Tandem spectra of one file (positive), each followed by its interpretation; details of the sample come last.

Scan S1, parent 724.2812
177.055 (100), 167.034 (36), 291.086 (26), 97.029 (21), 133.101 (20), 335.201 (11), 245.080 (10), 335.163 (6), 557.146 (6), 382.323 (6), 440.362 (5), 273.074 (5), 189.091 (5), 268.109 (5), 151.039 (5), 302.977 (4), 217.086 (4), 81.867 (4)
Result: Ranked ion formulas (unconfirmed): C34H46NO16+ (score 0.54, explains 83%). The first would be C34H42O16 as [M+NH4]+. If C34H46NO16+: main product ions: 335.201 C23H27O2+, 335.163 C22H23O3+, 291.086 C15H15O6+, 245.080 C14H13O4+, 217.086 C13H13O3+, 189.091 C12H13O2+, 177.055 C10H9O3+, 167.034 C8H7O4+, 151.039 C8H7O3+, 133.101 C10H13+, 97.029 C5H5O2+. Eluted at 390 s.

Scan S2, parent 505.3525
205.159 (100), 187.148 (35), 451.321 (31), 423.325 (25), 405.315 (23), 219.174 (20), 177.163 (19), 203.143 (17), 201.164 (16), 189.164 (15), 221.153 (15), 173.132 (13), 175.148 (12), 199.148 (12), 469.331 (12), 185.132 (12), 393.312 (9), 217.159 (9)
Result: Tentatively Arjungenin, CC1(C)CCC2(C(=O)O)CCC3(C)C(=CCC4C5(C)CC(O)C(O)C(C)(CO)C5CCC43C)C2C1O or a related isomer (C30H48O6, [M+H]+). Likely class: Prenol lipids. (p = 0.58). Eluted at 313 s.
Fragment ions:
- 173.132: C13H17+
- 175.148: C13H19+
- 177.163: C13H21+
- 185.132: C14H17+
- 187.148: C14H19+
- 189.164: C14H21+
- 199.148: C15H19+
- 201.164: C15H21+
- 203.143: C14H19O+
- 205.159: C14H21O+
- 217.159: C15H21O+
- 219.174: C15H23O+
- 221.153: C14H21O2+
- 405.315: C29H41O+
- 423.325: C29H43O2+ (CH6O4 lost)
- 451.321: C30H43O3+ (3 H2O lost)
- 469.331: C30H45O4+ (2 H2O lost)
Structure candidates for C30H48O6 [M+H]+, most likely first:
- Myrianthic acid, CC1CCC2(C(=O)O)CCC3(C)C(=CCC4C5(C)CC(O)C(O)C(C)(CO)C5CCC43C)C2C1(C)O, p=0.15
- Arjungenin, CC1(C)CCC2(C(=O)O)CCC3(C)C(=CCC4C5(C)CC(O)C(O)C(C)(CO)C5CCC43C)C2C1O, p=0.10
- 1,2,3,19-Tetrahydroxyurs-12-en-28-oic acid, CC1CCC2(C(=O)O)CCC3(C)C(=CCC4C5(C)C(O)C(O)C(O)C(C)(C)C5CCC43C)C2C1(C)O, p=0.04
- other, p=0.71

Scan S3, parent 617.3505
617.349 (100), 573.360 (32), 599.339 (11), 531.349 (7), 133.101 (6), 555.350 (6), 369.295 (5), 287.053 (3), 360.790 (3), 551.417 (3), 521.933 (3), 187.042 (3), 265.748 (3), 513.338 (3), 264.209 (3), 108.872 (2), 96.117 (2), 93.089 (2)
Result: Ion C29H54NaO12+, likely [M+Na]+ of C29H54O12; structure open. (p = 0.72). Eluted at 352 s.
Fragment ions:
- 133.101: C10H13+
- 513.338: C26H50NaO8+
- 531.349: C26H52NaO9+ (C3H2O3 lost)
- 555.350: C28H52NaO9+ (CH2O3 lost)
- 573.360: C28H54NaO10+ (CO2 lost)
- 599.339: C29H52NaO11+ (H2O lost)
- 617.349: C29H54NaO12+ precursor

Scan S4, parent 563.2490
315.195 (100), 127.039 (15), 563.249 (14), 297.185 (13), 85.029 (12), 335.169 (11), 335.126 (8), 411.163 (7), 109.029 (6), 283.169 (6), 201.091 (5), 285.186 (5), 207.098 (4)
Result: Ion C29H39O11+, likely [M+H]+ of C29H38O11; structure open. Likely class: Prenol lipids. (p = 0.83). Eluted at 369 s.
Fragment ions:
- 85.029: C4H5O2+
- 109.029: C6H5O2+
- 127.039: C6H7O3+
- 201.091: C13H13O2+
- 283.169: C19H23O2+
- 285.186: C19H25O2+
- 297.185: C20H25O2+
- 315.195: C20H27O3+
- 335.169: C15H27O8+
- 411.163: C20H27O9+
- 563.249: C29H39O11+ precursor

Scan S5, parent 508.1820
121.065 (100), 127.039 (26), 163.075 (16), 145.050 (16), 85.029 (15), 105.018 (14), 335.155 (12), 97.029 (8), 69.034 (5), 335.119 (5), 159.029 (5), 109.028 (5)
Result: Ion C24H30NO11+, likely [M+NH4]+ of C24H26O11; structure open. (p = 0.82). Eluted at 371 s.
Fragment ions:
- 69.034: C4H5O+
- 85.029: C4H5O2+
- 97.029: C5H5O2+
- 105.018: C3H5O4+
- 109.028: C6H5O2+
- 121.065: C8H9O+
- 127.039: C6H7O3+
- 145.050: C6H9O4+
- 159.029: C6H7O5+
- 163.075: C10H11O2+

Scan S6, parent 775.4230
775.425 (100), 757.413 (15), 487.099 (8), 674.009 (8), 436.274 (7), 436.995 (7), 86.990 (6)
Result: Ion formula probably C40H64NaO13+. Eluted at 382 s.

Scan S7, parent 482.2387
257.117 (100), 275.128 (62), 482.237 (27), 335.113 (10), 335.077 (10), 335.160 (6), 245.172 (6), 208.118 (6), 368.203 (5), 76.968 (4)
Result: Ion formula probably C24H36NO9+. A better scan would help confirm this. (p = 0.89). Eluted at 328 s.
Fragment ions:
- 208.118: C8H18NO5+
- 257.117: C16H17O3+
- 275.128: C16H19O4+
- 335.113: C17H19O7+
- 482.237: C24H36NO9+ precursor

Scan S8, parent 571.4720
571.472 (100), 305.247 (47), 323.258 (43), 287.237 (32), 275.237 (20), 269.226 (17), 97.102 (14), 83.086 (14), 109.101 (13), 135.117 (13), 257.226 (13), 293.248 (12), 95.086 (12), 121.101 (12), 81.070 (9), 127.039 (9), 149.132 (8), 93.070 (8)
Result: Ion formula probably C37H63O4+. Eluted at 401 s.
Fragment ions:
- 81.070: C6H9+
- 83.086: C6H11+
- 93.070: C7H9+
- 95.086: C7H11+
- 97.102: C7H13+
- 109.101: C8H13+
- 121.101: C9H13+
- 127.039: C6H7O3+
- 135.117: C10H15+
- 149.132: C11H17+
- 257.226: C19H29+
- 269.226: C20H29+
- 275.237: C19H31O+
- 287.237: C20H31O+
- 293.248: C19H33O2+
- 305.247: C20H33O2+
- 323.258: C20H35O3+
- 571.472: C37H63O4+ precursor

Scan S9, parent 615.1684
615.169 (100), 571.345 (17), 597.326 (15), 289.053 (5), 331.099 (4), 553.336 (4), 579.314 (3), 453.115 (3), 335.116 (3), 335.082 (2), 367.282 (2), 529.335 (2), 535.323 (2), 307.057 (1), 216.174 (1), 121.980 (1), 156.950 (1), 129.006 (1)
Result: Ion formula probably C28H32NaO14+. Eluted at 324 s.

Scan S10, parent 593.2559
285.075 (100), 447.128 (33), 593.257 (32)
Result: Ion C28H42NaO12+, likely [M+Na]+ of C28H42O12; structure open. A better scan would help confirm this. (p = 0.91). Eluted at 330 s.
Fragment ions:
- 285.075: C16H13O5+
- 447.128: C20H24NaO10+
- 593.257: C28H42NaO12+ precursor

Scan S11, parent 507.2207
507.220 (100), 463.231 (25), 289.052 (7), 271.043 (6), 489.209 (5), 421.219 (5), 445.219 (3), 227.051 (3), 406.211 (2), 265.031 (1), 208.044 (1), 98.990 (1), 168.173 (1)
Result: Ion C24H36NaO10+, likely [M+Na]+ of C24H36O10; structure open. (p = 0.74). Eluted at 358 s.
Fragment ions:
- 265.031: C10H10NaO7+
- 271.043: C9H12NaO8+
- 289.052: C9H14NaO9+
- 421.219: C21H34NaO7+ (C3H2O3 lost)
- 445.219: C23H34NaO7+ (CH2O3 lost)
- 463.231: C23H36NaO8+ (CO2 lost)
- 489.209: C24H34NaO9+ (H2O lost)
- 507.220: C24H36NaO10+ precursor

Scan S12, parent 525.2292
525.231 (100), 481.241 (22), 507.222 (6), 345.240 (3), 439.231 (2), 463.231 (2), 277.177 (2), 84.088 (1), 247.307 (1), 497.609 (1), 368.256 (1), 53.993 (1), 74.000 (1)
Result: Ion C24H38NaO11+, likely [M+Na]+ of C24H38O11; structure open. (p = 0.88). Eluted at 319 s.
Fragment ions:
- 277.177: C15H26NaO3+
- 345.240: C20H34NaO3+
- 439.231: C21H36NaO8+ (C3H2O3 lost)
- 463.231: C23H36NaO8+ (CH2O3 lost)
- 481.241: C23H38NaO9+ (CO2 lost)
- 507.222: C24H36NaO10+ (H2O lost)
- 525.231: C24H38NaO11+ precursor

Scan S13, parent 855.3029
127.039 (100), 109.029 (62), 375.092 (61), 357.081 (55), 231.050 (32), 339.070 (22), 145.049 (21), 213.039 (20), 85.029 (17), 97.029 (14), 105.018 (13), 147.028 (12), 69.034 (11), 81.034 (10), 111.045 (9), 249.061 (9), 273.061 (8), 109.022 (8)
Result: Low-mass fragments fit 127.039 C6H7O3+, 111.045 C6H7O2+, 109.029 C6H5O2+, 105.018 C3H5O4+, 97.029 C5H5O2+, 85.029 C4H5O2+, 81.034 C5H5O+, 69.034 C4H5O+. Eluted at 311 s.

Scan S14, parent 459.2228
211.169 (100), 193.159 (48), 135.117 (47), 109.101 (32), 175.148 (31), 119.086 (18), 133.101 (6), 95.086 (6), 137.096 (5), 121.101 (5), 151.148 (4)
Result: Tentatively CC1=CC(=O)CC(C)(C)C1CCC(C)OC1OC(COC(=O)CC(=O)O)C(O)C(O)C1O or a related isomer (C22H34O10, [M+H]+). Likely class: Fatty Acyls. (p = 0.70). Eluted at 312 s.
Fragment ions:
- 95.086: C7H11+
- 109.101: C8H13+
- 119.086: C9H11+
- 121.101: C9H13+
- 133.101: C10H13+
- 135.117: C10H15+
- 137.096: C9H13O+
- 151.148: C11H19+
- 175.148: C13H19+
- 193.159: C13H21O+
- 211.169: C13H23O2+
Structure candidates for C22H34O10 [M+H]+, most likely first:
- CC1=CC(=O)CC(C)(C)C1CCC(C)OC1OC(COC(=O)CC(=O)O)C(O)C(O)C1O, p=0.70
- other, p=0.30

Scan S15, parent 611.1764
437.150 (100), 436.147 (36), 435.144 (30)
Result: Ion formula probably C31H31O13+. A better scan would help confirm this. Some main peaks are unassigned, so the spectrum may be mixed. Eluted at 373 s.

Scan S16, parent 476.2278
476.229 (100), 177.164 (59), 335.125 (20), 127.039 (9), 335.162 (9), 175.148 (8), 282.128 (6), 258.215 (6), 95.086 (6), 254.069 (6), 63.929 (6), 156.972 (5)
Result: Low-mass fragments fit 127.039 C6H7O3+, 95.086 C7H11+. Eluted at 351 s.

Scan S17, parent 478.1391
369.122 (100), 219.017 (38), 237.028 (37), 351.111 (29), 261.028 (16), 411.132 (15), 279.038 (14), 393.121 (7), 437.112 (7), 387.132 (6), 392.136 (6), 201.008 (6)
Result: No annotation. Eluted at 362 s.

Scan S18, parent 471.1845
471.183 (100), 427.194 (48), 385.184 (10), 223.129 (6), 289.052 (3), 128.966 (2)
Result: Mass differences fit CO2 to 427.194, C3H2O3 to 385.184. Ranked ion formulas (unconfirmed): C20H32NaO11+ (score 0.27, explains 90%). Eluted at 362 s.

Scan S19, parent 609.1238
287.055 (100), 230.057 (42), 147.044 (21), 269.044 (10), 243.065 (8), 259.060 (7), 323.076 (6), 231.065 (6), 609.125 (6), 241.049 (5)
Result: Ion formula probably C30H25O14+. (p = 0.83). Eluted at 355 s.
Fragment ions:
- 147.044: C9H7O2+
- 230.057: C13H10O4+•
- 231.065: C13H11O4+
- 241.049: C14H9O4+
- 243.065: C14H11O4+
- 259.060: C14H11O5+
- 269.044: C15H9O5+
- 287.055: C15H11O6+
- 323.076: C15H15O8+
- 609.125: C30H25O14+ precursor

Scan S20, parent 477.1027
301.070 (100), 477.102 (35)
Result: Tentatively 6-O-Methylscutellarin, COc1c(OC2OC(C(=O)O)C(O)C(O)C2O)cc2oc(-c3ccc(O)cc3)cc(=O)c2c1O or a related isomer (C22H20O12, [M+H]+). Likely class: Flavonoids. (p = 0.63). Eluted at 308 s.
Fragment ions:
- 301.070: C16H13O6+
- 477.102: C22H21O12+ precursor
Structure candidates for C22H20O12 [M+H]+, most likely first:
- 6-O-Methylscutellarin, COc1c(OC2OC(C(=O)O)C(O)C(O)C2O)cc2oc(-c3ccc(O)cc3)cc(=O)c2c1O, p=0.28
- Diosmetin 7-glucuronide, COc1ccc(-c2cc(=O)c3c(O)cc(OC4OC(C(=O)O)C(O)C(O)C4O)cc3o2)cc1O, p=0.04
- Cc1c(OC2OC(C(=O)O)C(O)C(O)C2O)c(O)c(O)c2c(=O)cc(-c3ccc(O)cc3)oc12, p=0.04
- Chrysoeriol glucuronide, COc1cc(-c2cc(=O)c3c(O)cc(OC4OC(C(=O)O)C(O)C(O)C4O)cc3o2)ccc1O, p=0.03
- Cc1c(-c2ccc(O)cc2)oc2cc(OC3OC(C(=O)O)C(O)C(O)C3O)c(O)c(O)c2c1=O, p=0.03
- other, p=0.58

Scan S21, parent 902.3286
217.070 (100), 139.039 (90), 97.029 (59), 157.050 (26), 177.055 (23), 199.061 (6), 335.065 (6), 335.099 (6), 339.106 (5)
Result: Low-mass fragments fit 139.039 C7H7O3+, 97.029 C5H5O2+. Eluted at 312 s.

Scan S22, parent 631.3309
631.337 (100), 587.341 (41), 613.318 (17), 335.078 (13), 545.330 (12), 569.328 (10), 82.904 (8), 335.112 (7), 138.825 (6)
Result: Mass differences fit H2O to 613.318, CO2 to 587.341, C3H2O3 to 545.330. Eluted at 318 s.

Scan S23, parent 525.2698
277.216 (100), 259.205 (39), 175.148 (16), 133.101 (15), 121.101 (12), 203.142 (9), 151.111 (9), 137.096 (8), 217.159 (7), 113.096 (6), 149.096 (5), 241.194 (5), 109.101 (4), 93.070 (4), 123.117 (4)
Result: Ranked ion formulas (unconfirmed): C27H41O10+ (score 0.81, explains 100%). If C27H41O10+: fragment formulas: 277.216 C18H29O2+, 259.205 C18H27O+, 241.194 C18H25+, 217.159 C15H21O+, 203.142 C14H19O+, 175.148 C13H19+, 151.111 C10H15O+, 149.096 C10H13O+, 137.096 C9H13O+, 133.101 C10H13+, 123.117 C9H15+, 121.101 C9H13+, 113.096 C7H13O+, 109.101 C8H13+, 93.070 C7H9+. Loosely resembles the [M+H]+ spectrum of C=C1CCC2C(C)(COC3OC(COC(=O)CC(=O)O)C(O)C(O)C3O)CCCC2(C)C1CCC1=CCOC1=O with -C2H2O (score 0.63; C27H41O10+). Eluted at 386 s.

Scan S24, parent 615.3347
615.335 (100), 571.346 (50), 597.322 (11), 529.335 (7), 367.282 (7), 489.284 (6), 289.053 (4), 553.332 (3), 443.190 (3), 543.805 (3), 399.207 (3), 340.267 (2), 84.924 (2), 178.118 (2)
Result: Ion C29H52NaO12+, likely [M+Na]+ of C29H52O12; structure open. (p = 0.85). Eluted at 364 s.
Fragment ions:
- 289.053: C9H14NaO9+
- 367.282: C20H40NaO4+
- 443.190: C19H32NaO10+
- 529.335: C26H50NaO9+ (C3H2O3 lost)
- 553.332: C28H50NaO9+ (CH2O3 lost)
- 571.346: C28H52NaO10+ (CO2 lost)
- 597.322: C29H50NaO11+ (H2O lost)
- 615.335: C29H52NaO12+ precursor

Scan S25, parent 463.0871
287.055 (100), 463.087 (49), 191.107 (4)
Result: Tentatively Scutellarein-7-glucuronide, O=C(O)C1OC(Oc2cc3oc(-c4ccc(O)cc4)cc(=O)c3c(O)c2O)C(O)C(O)C1O or a related isomer (C21H18O12, [M+H]+). (p = 0.65). Eluted at 346 s.
Fragment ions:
- 287.055: C15H11O6+
- 463.087: C21H19O12+ precursor
Structure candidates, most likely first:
- Scutellarein-7-glucuronide, O=C(O)C1OC(Oc2cc3oc(-c4ccc(O)cc4)cc(=O)c3c(O)c2O)C(O)C(O)C1O as [M+H]+, p=0.16
- Luteolin 7-glucuronide, O=C(O)C1OC(Oc2cc(O)c3c(=O)cc(-c4ccc(O)c(O)c4)oc3c2)C(O)C(O)C1O as [M+H]+, p=0.09
- O=C(O)C1OC(Oc2cc(O)c3cc(O)c(-c4ccc(O)c(O)c4)[o+]c3c2)C(O)C(O)C1O as [M]+, p=0.08
- O=C(O)C1OC(Oc2cc3c(O)cc(O)cc3[o+]c2-c2ccc(O)c(O)c2)C(O)C(O)C1O as [M]+, p=0.06
- Luteolin 3'-o-glucuronide, O=C(O)C1OC(Oc2cc(-c3cc(=O)c4c(O)cc(O)cc4o3)ccc2O)C(O)C(O)C1O as [M+H]+, p=0.06
- other, p=0.55

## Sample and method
Organism or sample type: Satureja montana
Acquired on: Orbitrap Fusion
This injection: material: flower; setting: botanical garden, adult live plants
Dataset: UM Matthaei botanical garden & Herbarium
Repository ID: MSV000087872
